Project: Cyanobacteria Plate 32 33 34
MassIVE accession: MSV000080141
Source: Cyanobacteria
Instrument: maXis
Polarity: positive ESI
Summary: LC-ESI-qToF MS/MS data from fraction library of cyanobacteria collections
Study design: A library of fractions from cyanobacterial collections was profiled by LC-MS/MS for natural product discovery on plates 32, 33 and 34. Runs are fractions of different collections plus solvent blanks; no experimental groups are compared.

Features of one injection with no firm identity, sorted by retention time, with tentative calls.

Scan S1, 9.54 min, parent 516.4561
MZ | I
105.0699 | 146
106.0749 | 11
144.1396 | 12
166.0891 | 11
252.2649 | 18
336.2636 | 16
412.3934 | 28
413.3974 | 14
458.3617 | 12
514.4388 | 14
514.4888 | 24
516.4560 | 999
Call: Ranked ion formulas (unconfirmed): C37H58N+ (score 0.27, explains 41%). Fragments with one fitting formula: 105.0699 C8H9+.

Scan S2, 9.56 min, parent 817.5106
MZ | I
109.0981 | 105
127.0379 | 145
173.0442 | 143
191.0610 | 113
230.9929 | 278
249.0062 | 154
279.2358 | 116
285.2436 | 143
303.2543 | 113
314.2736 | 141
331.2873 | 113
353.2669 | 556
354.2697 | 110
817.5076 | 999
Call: Tentative composition C46H73O12+.
Assigned peaks: 817.5076 precursor; 353.2669 C21H37O4+; 303.2543 C17H35O4+; 285.2436 C17H33O3+; 173.0442 C7H9O5+; 127.0379 C6H7O3+

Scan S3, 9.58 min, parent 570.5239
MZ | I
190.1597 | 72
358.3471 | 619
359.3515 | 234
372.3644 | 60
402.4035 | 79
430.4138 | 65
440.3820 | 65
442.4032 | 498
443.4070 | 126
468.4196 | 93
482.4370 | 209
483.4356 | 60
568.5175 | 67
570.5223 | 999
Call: Tentative composition C38H68NO2+.
Assigned peaks: 570.5223 precursor; 482.4370 C33H56NO+; 468.4196 C32H54NO+; 442.4032 C30H52NO+; 430.4138 C30H54O+•; 372.3644 C26H46N+; 358.3471 C25H44N+; 190.1597 C13H20N+
